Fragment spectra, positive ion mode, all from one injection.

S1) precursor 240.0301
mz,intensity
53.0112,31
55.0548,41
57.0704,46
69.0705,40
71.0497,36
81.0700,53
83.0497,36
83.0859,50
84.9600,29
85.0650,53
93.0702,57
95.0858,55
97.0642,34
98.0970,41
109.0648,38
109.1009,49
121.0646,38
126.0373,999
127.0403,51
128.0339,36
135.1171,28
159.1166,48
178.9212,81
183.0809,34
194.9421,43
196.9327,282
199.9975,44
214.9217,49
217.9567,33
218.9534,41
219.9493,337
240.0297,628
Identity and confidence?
Not annotated. RT 5.1 min.

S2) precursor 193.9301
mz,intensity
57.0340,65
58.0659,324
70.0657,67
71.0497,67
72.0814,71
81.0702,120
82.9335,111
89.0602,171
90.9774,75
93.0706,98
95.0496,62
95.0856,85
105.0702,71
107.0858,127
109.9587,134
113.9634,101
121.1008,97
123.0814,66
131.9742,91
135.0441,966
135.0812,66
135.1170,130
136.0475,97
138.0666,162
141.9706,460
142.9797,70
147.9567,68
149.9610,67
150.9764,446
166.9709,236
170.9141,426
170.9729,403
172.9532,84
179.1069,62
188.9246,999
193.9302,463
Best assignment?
Losses from the precursor: HPO3 to 113.9634. RT 5.1 min.

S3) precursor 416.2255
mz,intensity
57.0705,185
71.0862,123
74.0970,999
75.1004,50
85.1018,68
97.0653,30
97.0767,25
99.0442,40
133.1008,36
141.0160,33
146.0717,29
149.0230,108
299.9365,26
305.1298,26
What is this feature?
Small ions: 85.1018 C6H13+, 74.0970 C4H12N+, 71.0862 C5H11+. RT 5.1 min.

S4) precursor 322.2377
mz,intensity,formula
57.0705,70,C4H9+
59.0496,35,
67.0545,25,
68.0501,107,C4H6N+
71.0495,38,
74.0970,999,C4H12N+
75.1001,46,
79.0544,30,
81.0701,69,C6H9+
85.0652,31,
86.0969,269,C5H12N+
93.0700,72,C7H9+
95.0856,30,
99.0437,27,
101.0595,50,C5H9O2+
105.0703,30,
107.0853,64,C8H11+
109.0646,51,C7H9O+
111.0807,26,
119.0860,47,C9H11+
121.1013,42,C9H13+
123.0805,27,
125.0589,34,
131.0856,25,
133.0645,35,
133.1010,40,
136.1121,26,
139.0751,23,
145.1010,47,C11H13+ (loss of C8H19NO3)
147.0801,48,C10H11O+ (loss of C9H21NO2)
147.1164,40,
149.0960,61,C10H13O+ (loss of C9H19NO2)
161.0953,23,
163.0756,31,
175.0761,28,
303.3259,39,
Annotation?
Ion formula probably C19H32NO3+. Confidence 0.59. RT 5.1 min.

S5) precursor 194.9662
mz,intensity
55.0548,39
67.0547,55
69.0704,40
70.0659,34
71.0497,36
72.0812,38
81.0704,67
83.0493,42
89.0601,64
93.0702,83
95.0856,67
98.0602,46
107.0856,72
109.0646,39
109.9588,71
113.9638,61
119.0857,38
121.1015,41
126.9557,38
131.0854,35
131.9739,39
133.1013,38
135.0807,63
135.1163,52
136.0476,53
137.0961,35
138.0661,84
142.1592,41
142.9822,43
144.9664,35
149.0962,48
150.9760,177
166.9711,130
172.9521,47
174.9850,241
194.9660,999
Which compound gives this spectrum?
Losses from the precursor: CO to 166.9711, CO2 to 150.9760. RT 5.1 min.

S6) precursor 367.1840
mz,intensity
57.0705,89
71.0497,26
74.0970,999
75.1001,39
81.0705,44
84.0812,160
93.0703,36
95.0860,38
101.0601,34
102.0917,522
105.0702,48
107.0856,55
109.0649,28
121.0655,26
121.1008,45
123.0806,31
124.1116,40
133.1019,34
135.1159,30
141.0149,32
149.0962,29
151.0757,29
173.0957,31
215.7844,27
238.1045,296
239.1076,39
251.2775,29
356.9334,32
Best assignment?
Formula candidates: C22H27N2OS+, score 0.10. Small ions: 107.0856 C8H11+, 102.0917 C5H12NO+, 84.0812 C5H10N+, 74.0970 C4H12N+. Possible markers: 84.0812 (lysine or pipecolate immonium). RT 5.2 min.

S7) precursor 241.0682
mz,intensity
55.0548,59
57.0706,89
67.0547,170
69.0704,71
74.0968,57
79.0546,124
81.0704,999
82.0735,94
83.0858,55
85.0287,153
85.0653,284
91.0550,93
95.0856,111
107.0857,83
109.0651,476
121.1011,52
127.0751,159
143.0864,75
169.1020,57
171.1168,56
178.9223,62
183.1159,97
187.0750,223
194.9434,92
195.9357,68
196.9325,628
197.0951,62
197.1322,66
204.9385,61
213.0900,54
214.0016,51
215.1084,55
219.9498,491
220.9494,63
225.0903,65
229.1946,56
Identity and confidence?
Small ions: 169.1020 C13H13+, 143.0864 C11H11+, 109.0651 C7H9O+, 85.0653 C5H9O+, 85.0287 C4H5O2+, 83.0858 C6H11+, 81.0704 C6H9+, 79.0546 C6H7+, 69.0704 C5H9+, 67.0547 C5H7+, 55.0548 C4H7+. RT 5.2 min.

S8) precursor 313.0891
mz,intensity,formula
55.0549,155,C4H7+
68.9953,56,CH2NaO2+
74.0970,50,
81.0705,43,C6H9+
83.0497,481,C5H7O+
84.0449,111,
84.0529,30,
85.0290,132,C4H5O2+
111.0443,641,C6H7O2+
112.0477,50,
113.0212,63,C3H6NaO3+
127.0754,24,
129.0546,109,C6H9O3+ (loss of C6H9NaO5)
141.0158,999,C4H6NaO4+ (loss of C8H12O4)
142.0193,43,
155.0703,308,C8H11O3+ (loss of C4H7NaO5)
156.0737,37,
187.1113,24,
Best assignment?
Ion formula probably C12H18NaO8+. Confidence 0.81. RT 5.3 min.
Structure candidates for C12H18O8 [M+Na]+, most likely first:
  [(3R,4S,5R,6R)-4,5-diacetyloxy-6-methoxyoxan-3-yl] acetate, COC1OCC(OC(C)=O)C(OC(C)=O)C1OC(C)=O: 0.10
  not listed: 0.90

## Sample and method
Source given for the study: environmental samples
Mass spectrometer: Q Exactive HF
Preparation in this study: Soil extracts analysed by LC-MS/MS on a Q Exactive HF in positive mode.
Setting: forest
Material: forest soil
Method: positive mode LC-MS/MS, Q Exactive HF
Project: Tuebingen Forest Soil Meta-Metabolome
Repository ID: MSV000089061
